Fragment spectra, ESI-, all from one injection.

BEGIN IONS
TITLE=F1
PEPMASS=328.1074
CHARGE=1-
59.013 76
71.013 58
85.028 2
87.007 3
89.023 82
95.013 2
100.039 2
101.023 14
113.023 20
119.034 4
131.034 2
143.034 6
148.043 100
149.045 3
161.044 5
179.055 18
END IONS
Losses from the precursor: C6H12O6 to 148.043. Fragments with one fitting formula: 89.023 C3H5O3-, 71.013 C3H3O2-, 59.013 C2H3O2-. Observed at 437 s. Energy setting: 30.

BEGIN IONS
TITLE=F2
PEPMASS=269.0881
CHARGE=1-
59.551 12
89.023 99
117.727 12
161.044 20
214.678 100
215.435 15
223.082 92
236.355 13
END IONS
Ion formula C9H17O9-; adduct and structure open. Estimated probability 1.00. Observed at 431 s. Energy setting: 30.
Peaks: 223.082 C8H15O7- (CH2O2 lost); 161.044 C6H9O5-; 89.023 C3H5O3-

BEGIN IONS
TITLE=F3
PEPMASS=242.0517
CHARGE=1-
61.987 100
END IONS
Best ion formula, uncertain: C6H12NO9-. A better scan would help confirm this. Estimated probability 0.74. Observed at 433 s. Energy setting: 30.

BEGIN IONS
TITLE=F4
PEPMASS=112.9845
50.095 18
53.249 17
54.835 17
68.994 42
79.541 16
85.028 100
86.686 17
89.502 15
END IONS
Ion formula C2F3O2-; adduct and structure open. A better scan would help confirm this. Much of the strong signal is not assigned to this ion. Observed at 430 s. Energy setting: 30.

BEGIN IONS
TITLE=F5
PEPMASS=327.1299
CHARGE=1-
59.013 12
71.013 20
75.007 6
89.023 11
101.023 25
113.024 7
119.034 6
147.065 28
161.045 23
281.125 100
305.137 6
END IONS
Ion formula C12H23O10-; adduct and structure open. Estimated probability 1.00. Observed at 434 s. Energy setting: 30.
Peaks: 161.045 C6H9O5-; 147.065 C6H11O4-; 119.034 C4H7O4-; 113.024 C5H5O3-; 101.023 C4H5O3-; 89.023 C3H5O3-; 75.007 C2H3O3-; 71.013 C3H3O2-; 59.013 C2H3O2-

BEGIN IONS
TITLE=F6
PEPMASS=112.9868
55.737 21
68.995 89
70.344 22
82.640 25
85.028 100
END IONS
Best ion formula, uncertain: C4HO4-. May be an in-source fragment. Much of the strong signal is not assigned to this ion. Observed at 430 s. Energy setting: 30.

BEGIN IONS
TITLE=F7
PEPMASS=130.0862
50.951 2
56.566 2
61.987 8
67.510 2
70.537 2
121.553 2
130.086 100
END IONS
Ion formula C6H12NO2-; adduct and structure open. A better scan would help confirm this. Observed at 424 s. Energy setting: 30.

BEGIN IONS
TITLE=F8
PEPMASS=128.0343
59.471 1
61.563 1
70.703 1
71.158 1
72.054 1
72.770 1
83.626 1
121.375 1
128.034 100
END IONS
Best ion formula, uncertain: C5H6NO3-. A better scan would help confirm this. Observed at 429 s. Energy setting: 30.

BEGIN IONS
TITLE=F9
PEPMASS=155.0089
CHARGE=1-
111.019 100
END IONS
Tentatively Orotic acid, O=C(O)c1cc(O)nc(O)n1 (C5H4N2O4, [M-H]-). A better scan would help confirm this. Estimated probability 0.53. Observed at 436 s. Energy setting: 30.
Peaks: 111.019 C4H3N2O2- (CO2 lost)
Ranked candidates for C5H4N2O4 [M-H]-: Orotic acid, O=C(O)c1cc(O)nc(O)n1 53%; none of these 47%

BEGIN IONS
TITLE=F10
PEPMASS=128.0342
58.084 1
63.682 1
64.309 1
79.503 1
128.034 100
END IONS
Best ion formula, uncertain: C5H6NO3-. A better scan would help confirm this. Observed at 432 s. Energy setting: 30.

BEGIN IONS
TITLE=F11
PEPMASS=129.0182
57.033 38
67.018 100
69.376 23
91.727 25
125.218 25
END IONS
Ion formula C5H5O4-; adduct and structure open. Estimated probability 1.00. The spectrum may be mixed. Observed at 435 s. Energy setting: 30.
Peaks: 67.018 C4H3O- (CH2O3 lost); 57.033 C3H5O- (C2O3 lost)

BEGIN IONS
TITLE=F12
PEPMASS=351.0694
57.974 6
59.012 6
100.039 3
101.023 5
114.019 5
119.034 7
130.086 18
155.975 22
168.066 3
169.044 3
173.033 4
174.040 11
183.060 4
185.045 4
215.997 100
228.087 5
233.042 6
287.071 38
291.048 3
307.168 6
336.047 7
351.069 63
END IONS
Formula candidates: C12H19N2O6S2- (score 0.12, explains 92%). Fragments with one fitting formula: 114.019 C4H4NO3-, 59.012 C2H3O2-. The spectrum may be mixed. Observed at 425 s. Energy setting: 30.

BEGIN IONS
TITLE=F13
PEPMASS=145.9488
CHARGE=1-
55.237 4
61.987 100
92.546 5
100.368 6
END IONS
Reads as inorganic or metal-containing ion. A better scan would help confirm this. Estimated probability 0.70. Observed at 426 s. Energy setting: 30.

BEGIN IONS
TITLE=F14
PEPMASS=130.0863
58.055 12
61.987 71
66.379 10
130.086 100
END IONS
Best ion formula, uncertain: C6H12NO2-. The spectrum may be mixed. Observed at 427 s. Energy setting: 30.

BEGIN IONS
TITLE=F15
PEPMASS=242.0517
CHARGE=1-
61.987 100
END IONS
Best ion formula, uncertain: C6H12NO9-. A better scan would help confirm this. Estimated probability 0.74. Observed at 439 s. Energy setting: 30.

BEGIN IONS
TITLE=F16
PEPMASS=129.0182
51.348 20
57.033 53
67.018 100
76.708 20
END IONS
Ion formula C5H5O4-; adduct and structure open. Estimated probability 1.00. The spectrum may be mixed. Observed at 427 s. Energy setting: 30.
Peaks: 67.018 C4H3O- (CH2O3 lost); 57.033 C3H5O- (C2O3 lost)

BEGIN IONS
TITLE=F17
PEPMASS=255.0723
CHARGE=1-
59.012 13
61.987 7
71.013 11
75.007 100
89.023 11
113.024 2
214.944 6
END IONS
Best ion formula, uncertain: C8H15O9-. Estimated probability 0.81. Observed at 434 s. Energy setting: 30.
Peaks: 89.023 C3H5O3-; 75.007 C2H3O3-; 71.013 C3H3O2-; 59.012 C2H3O2-
Ranked candidates for C8H16O9 [M-H]-: O=C(CO)OC(O)C(O)C(O)C(O)C(O)CO 19%; 2,3,4,5,6,7,8-heptahydroxyoctanoic acid, O=C(O)C(O)C(O)C(O)C(O)C(O)C(O)CO 8%; 2-[(2R,3S,4R,5R)-1,2,3,4,5,6-hexahydroxyhexoxy]acetic acid, O=C(O)COC(O)C(O)C(O)C(O)C(O)CO 7%; none of these 66%

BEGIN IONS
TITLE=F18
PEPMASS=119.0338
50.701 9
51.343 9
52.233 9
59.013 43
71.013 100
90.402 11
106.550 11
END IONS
Ion formula C4H7O4-; adduct and structure open. Estimated probability 0.92. Observed at 435 s. Energy setting: 30.
Peaks: 71.013 C3H3O2- (CH4O2 lost); 59.013 C2H3O2- (C2H4O2 lost)

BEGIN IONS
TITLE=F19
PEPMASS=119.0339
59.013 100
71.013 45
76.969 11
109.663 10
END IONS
Best ion formula, uncertain: C4H7O4-. Estimated probability 0.54. Observed at 430 s. Energy setting: 30.
Peaks: 71.013 C3H3O2- (CH4O2 lost); 59.013 C2H3O2- (C2H4O2 lost)

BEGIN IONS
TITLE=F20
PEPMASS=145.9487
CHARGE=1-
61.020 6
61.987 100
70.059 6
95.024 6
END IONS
Reads as inorganic or metal-containing ion. A better scan would help confirm this. Estimated probability 0.70. Observed at 429 s. Energy setting: 30.

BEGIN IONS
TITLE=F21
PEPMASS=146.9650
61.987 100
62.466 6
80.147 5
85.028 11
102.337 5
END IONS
Reads as inorganic or metal-containing ion. A better scan would help confirm this. Estimated probability 0.78. Observed at 433 s. Energy setting: 30.

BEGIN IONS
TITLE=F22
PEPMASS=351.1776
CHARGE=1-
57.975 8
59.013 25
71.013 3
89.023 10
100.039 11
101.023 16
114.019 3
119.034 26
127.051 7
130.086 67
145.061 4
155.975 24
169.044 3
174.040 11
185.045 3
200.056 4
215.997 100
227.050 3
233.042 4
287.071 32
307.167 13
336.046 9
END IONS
Fragments with one fitting formula: 89.023 C3H5O3-, 59.013 C2H3O2-. Observed at 424 s. Energy setting: 30.

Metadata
Organism or sample type: Arabidopsis thaliana
Instrument: Thermo Q Exactive HF hybrid Orbitrap
Preparation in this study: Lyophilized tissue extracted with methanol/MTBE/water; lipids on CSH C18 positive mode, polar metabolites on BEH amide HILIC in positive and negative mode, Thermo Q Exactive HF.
Sample: material: plant tissue; method: HILIC amide, negative mode
Project: Arabidopsis Nit1 knockout metabolomics
Accession: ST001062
